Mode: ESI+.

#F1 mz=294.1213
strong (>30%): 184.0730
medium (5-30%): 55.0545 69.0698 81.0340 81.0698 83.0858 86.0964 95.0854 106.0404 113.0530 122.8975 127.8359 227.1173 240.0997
By mass alone: 95.0854 C7H11+, 86.0964 C5H12N+, 83.0858 C6H11+, 81.0698 C6H9+, 81.0340 C5H5O+, 69.0698 C5H9+, 55.0545 C4H7+. tR 13.3 min.

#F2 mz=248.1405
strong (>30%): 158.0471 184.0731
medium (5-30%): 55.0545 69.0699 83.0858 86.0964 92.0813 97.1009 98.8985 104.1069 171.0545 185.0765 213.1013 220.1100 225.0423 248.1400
Neutral losses: C2H4 to 220.1100. By mass alone: 104.1069 C5H14NO+, 97.1009 C7H13+, 86.0964 C5H12N+, 83.0858 C6H11+, 69.0699 C5H9+, 55.0545 C4H7+. tR 13.3 min.

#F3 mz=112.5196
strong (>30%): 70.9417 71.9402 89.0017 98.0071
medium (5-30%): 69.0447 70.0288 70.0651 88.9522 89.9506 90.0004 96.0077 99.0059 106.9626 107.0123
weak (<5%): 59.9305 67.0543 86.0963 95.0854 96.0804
No annotation. tR 13.3 min.

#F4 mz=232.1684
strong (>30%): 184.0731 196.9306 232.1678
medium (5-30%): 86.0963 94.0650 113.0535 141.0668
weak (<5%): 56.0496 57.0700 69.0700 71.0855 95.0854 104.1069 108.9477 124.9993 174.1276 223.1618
By mass alone: 94.0650 C6H8N+, 86.0963 C5H12N+. tR 13.3 min.

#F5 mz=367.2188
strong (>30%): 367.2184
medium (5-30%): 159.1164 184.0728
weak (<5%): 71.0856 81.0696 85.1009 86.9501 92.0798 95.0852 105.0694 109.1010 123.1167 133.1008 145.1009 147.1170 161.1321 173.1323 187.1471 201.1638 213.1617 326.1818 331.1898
By mass alone: 173.1323 C13H17+, 161.1321 C12H17+, 159.1164 C12H15+, 147.1170 C11H15+, 145.1009 C11H13+, 133.1008 C10H13+, 123.1167 C9H15+, 109.1010 C8H13+, 105.0694 C8H9+, 95.0852 C7H11+, 85.1009 C6H13+, 81.0696 C6H9+, 71.0856 C5H11+. tR 13.3 min.

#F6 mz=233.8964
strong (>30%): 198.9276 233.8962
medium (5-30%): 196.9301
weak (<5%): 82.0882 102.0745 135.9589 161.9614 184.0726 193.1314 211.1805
Reads as inorganic or metal-containing ion. tR 13.3 min.

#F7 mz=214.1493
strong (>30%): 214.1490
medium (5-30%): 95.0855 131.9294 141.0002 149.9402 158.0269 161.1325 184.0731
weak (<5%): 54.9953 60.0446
No confident match or formula. tR 13.4 min.

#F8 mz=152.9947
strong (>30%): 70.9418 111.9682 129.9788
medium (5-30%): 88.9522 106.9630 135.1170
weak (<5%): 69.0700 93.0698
Reads as inorganic or metal-containing ion. A better scan would help confirm this. tR 13.4 min.

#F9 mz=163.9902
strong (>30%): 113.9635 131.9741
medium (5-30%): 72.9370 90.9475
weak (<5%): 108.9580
Reads as inorganic or metal-containing ion. tR 13.4 min.

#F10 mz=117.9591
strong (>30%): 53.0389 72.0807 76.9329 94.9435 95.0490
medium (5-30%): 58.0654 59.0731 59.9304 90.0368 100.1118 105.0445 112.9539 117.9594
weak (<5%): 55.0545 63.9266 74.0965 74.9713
Reads as inorganic or metal-containing ion. tR 13.4 min.

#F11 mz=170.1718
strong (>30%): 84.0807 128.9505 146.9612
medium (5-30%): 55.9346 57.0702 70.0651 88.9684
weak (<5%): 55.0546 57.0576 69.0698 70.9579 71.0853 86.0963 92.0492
Not annotated. tR 13.4 min.

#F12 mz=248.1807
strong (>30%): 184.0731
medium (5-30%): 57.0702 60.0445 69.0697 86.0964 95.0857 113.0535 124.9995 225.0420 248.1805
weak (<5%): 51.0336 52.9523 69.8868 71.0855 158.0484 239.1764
By mass alone: 86.0964 C5H12N+, 69.0697 C5H9+, 60.0445 C2H6NO+, 57.0702 C4H9+. tR 13.4 min.

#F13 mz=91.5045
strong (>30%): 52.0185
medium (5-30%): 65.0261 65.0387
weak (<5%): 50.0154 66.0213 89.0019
Unassigned. tR 13.4 min.

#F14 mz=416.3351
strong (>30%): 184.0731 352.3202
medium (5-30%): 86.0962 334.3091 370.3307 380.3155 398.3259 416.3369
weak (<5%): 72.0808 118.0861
Neutral losses: H2O to 398.3259, CH2O2 to 370.3307, CH2O2 + H2O to 352.3202. By mass alone: 86.0962 C5H12N+. tR 13.5 min.

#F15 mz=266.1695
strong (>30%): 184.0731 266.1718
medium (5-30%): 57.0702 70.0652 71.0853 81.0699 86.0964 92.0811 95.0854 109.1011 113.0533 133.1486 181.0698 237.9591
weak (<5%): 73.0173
By mass alone: 109.1011 C8H13+, 95.0854 C7H11+, 86.0964 C5H12N+, 81.0699 C6H9+, 71.0853 C5H11+, 70.0652 C4H8N+, 57.0702 C4H9+. tR 13.5 min.

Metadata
Organism or sample type: Homo sapiens
Run details: method: LC-MS/MS positive, data-dependent MS2 setting IE2; material: serum
Title: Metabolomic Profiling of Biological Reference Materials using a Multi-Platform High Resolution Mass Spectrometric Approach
Keywords: Metabolomics, Biofluid
Accession: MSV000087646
